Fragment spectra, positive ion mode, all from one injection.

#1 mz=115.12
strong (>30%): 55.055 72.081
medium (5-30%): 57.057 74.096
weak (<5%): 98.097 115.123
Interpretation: No confident match or formula. RT = 21.6 min

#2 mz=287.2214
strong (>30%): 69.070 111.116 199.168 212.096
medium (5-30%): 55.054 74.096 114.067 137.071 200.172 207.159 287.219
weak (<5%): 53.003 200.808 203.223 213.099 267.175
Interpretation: Low-mass fragments fit 111.116 C8H15+, 74.096 C4H12N+, 69.070 C5H9+, 55.054 C4H7+. RT = 22.0 min

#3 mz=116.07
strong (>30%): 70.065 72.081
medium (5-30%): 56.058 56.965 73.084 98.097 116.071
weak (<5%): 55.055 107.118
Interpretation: Low-mass fragments fit 72.081 C4H10N+, 70.065 C4H8N+. RT = 21.9 min

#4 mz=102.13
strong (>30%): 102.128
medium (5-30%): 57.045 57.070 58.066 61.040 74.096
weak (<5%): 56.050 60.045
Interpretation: Low-mass fragments fit 58.066 C3H8N+. RT = 21.9 min

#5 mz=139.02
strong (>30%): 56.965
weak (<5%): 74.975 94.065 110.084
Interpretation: Likely inorganic or metal-containing ion. (p = 0.80). RT = 21.9 min

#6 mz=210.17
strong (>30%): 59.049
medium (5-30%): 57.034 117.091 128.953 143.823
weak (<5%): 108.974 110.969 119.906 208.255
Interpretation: No confident match or formula. RT = 21.6 min

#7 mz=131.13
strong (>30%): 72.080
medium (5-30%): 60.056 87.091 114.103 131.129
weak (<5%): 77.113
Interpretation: Low-mass fragments fit 114.103 C5H12N3+, 72.080 C4H10N+. RT = 22.0 min

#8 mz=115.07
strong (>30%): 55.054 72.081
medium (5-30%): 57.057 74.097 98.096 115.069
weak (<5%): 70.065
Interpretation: Unknown. RT = 21.9 min

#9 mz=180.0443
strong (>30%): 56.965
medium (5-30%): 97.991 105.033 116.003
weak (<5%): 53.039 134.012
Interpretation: Reads as calcium adduct ion (CaC6H10N3O+). (p = 0.90). RT = 22.0 min

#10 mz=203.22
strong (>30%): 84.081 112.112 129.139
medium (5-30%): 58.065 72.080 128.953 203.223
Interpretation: Unassigned. RT = 21.9 min

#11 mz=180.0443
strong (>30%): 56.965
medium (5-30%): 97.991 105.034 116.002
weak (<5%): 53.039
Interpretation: Reads as calcium adduct ion (CaC6H10N3O+). (p = 0.90). RT = 21.7 min

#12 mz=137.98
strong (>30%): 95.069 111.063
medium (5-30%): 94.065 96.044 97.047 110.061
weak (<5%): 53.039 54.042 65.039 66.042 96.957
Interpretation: Unassigned. RT = 22.0 min

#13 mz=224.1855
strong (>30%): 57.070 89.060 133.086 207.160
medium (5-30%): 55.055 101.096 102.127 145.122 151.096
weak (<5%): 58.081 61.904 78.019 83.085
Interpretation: Not annotated. RT = 21.9 min

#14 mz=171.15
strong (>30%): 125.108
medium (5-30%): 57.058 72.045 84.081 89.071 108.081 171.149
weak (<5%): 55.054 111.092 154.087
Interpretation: Low-mass fragments fit 125.108 C7H13N2+, 89.071 C3H9N2O+, 84.081 C5H10N+, 72.045 C3H6NO+. RT = 21.8 min

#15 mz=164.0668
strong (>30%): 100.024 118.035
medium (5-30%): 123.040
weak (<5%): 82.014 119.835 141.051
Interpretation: Reads as magnesium adduct ion (MgC6H10N3O+). (p = 0.56). RT = 21.9 min

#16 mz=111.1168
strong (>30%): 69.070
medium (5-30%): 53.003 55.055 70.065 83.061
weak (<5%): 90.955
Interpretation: Low-mass fragments fit 69.070 C5H9+. RT = 21.7 min

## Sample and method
Sample origin: Homo sapiens
Mass spectrometer: Q Exactive
Sample: clinical group: resistant hypertension patients; material: urine; method: pHILIC, Q Exactive, positive mode MS/MS; smoking: ExSmoker; extract: chloroform/methanol/water (1:3:1)
Data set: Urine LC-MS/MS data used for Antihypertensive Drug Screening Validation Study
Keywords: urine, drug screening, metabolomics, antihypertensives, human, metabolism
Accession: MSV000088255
